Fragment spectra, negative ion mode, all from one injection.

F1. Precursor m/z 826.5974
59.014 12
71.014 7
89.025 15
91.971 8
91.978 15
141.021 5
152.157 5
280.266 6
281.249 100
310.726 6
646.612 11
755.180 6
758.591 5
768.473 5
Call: Low-mass fragments fit 141.021 C6H5O4-, 89.025 C3H5O3-, 71.014 C3H3O2-, 59.014 C2H3O2-. Elutes at 993 s. Collision energy 27.5.

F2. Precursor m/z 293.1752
51.977 11
71.014 19 C3H3O2-
91.973 16
117.017 14
193.160 48 C13H21O- (loss of C4H4O3)
220.147 38 C14H20O2-•
221.155 100 C14H21O2- (loss of C3H4O2)
236.106 91 C13H16O4-•
249.186 31 C16H25O2- (loss of CO2)
293.178 52 precursor
Call: Likely CC(C)(C)C1=CC(O)(CCC(=O)O)C=C(C(C)(C)C)C1=O or a close isomer (C17H26O4, [M-H]-). Likely class: Prenol lipids. Estimated probability 0.80. Elutes at 891 s. Collision energy 27.5.
Structure candidates for C17H26O4 [M-H]-, most likely first: CC(C)(C)C1=CC(O)(CCC(=O)O)C=C(C(C)(C)C)C1=O: 43%; other: 57%

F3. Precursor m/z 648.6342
91.972 10
91.977 28
159.895 8
233.043 9
237.223 36 C16H29O-
247.108 10
263.238 17 C18H31O-
349.347 18 C24H45O-
366.375 21 C24H48NO-
367.041 10
367.358 17 C24H47O2-
392.389 100 C26H50NO-
618.620 20 C41H80NO2- (loss of CH2O)
648.630 37 precursor
Call: Tentatively the lipid Cer 42:1;O2 (C42H83NO3, [M-H]-). Estimated probability 0.56. Elutes at 1063 s. Collision energy 27.5.

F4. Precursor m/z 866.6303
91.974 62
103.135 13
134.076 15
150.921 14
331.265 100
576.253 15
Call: Ion formula probably C49H89NO9P-. Elutes at 932 s. Collision energy 27.5.

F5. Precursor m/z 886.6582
79.967 4
91.972 9
91.978 8
262.996 4 C8H8O8P-
279.233 100 C18H31O2-
339.326 30 C22H43O2-
392.407 5
460.322 4
474.182 5
536.360 5 C30H50NO7-
826.646 6
Call: C49H93NO10P-; most likely C48H92NO8P as [M+HCOO]-. No structure assigned. Likely class: Glycerophospholipids. A better scan would help confirm this. Estimated probability 0.87. Elutes at 945 s. Collision energy 27.5.

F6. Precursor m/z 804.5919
91.976 69
161.086 15 C10H11NO-•
281.249 28 C18H33O2-
283.244 22 C21H31-
303.233 25 C20H31O2-
322.652 12
327.234 48
329.249 100 C22H33O2-
333.134 13
366.897 15
494.364 24
555.140 12
Call: C47H83NO7P-; most likely C47H84NO7P as [M-H]-. No structure assigned. Likely class: Glycerophospholipids. A better scan would help confirm this. Estimated probability 0.87. Elutes at 890 s. Collision energy 27.5.

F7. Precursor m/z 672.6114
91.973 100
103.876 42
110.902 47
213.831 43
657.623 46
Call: Likely inorganic or metal-containing ion. Estimated probability 0.65. Elutes at 1068 s. Collision energy 27.5.

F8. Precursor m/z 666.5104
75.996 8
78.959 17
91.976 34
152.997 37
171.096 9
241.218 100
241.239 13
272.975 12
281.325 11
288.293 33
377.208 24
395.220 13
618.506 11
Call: Candidate ion formulas, none certain: C35H73NO8P- (score 0.51, explains 82%). Assuming C35H73NO8P-: fragments: 395.220 C18H36O7P-, 288.293 C17H38NO2-, 241.218 C15H29O2-, 152.997 C3H6O5P-, 78.959 O3P-. Elutes at 906 s. Collision energy 27.5.

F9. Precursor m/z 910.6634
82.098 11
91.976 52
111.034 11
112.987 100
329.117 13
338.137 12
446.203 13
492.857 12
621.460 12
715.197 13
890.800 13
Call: Ion formula C49H91F3NO10-; adduct and structure open. Another ion of the same compound would help confirm this. Elutes at 973 s. Collision energy 27.5.

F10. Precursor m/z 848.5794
61.988 12
91.977 9
259.244 7 C19H31-
303.233 100
465.151 2
476.354 6
494.359 13
651.211 2
780.594 7
Call: Ion formula probably C46H84NNaO9P-. Another ion of the same compound would help confirm this. Estimated probability 0.90. Elutes at 909 s. Collision energy 27.5.

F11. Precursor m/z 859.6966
78.959 14 O3P-
91.973 6
168.044 47 C4H11NO4P-
275.290 2
799.671 100 C46H92N2O6P- (loss of C2H4O2)
827.443 3
831.846 3
Call: C48H96N2O8P-; most likely C47H95N2O6P as [M+HCOO]-. No structure assigned. Estimated probability 0.89. Elutes at 1028 s. Collision energy 27.5.

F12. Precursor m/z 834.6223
63.061 3
71.081 3
91.975 14
107.147 3
161.087 3
168.044 5 C4H11NO4P-
224.069 3
283.264 100 C18H35O2-
774.612 4
Call: Ion formula probably C45H89NO10P-. Estimated probability 0.81. Elutes at 894 s. Collision energy 27.5.

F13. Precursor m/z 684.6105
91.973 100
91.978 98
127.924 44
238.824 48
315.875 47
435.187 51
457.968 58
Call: Likely inorganic or metal-containing ion. Estimated probability 0.65. Elutes at 1087 s. Collision energy 27.5.

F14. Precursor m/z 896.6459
91.973 53
91.978 56
112.987 100 C2F3O2-
325.259 30
359.292 53 C22H38F3-
444.812 34
Call: Likely the lipid HexCer 40:1;O2 (C46H89NO8, [M+CF3COO]-). Another ion of the same compound would help confirm this. Estimated probability 0.85. Elutes at 932 s. Collision energy 27.5.

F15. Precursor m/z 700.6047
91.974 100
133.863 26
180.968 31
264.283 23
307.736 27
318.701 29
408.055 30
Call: Ion formula probably C42H83ClNO4-. Another ion of the same compound would help confirm this. Some main peaks are unassigned, so the spectrum may be mixed. Elutes at 947 s. Collision energy 27.5.

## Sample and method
Species: Mus musculus
MS platform: Thermo Q Exactive Orbitrap
Sample: treatment: dimethyl fumarate; material: blood plasma; medium: control diet; diet: ctrl; chromatography: Reversed phase; Thermo Acclaim C30 (150 x 2.1mm,3um); sample source: Plasma
Dataset: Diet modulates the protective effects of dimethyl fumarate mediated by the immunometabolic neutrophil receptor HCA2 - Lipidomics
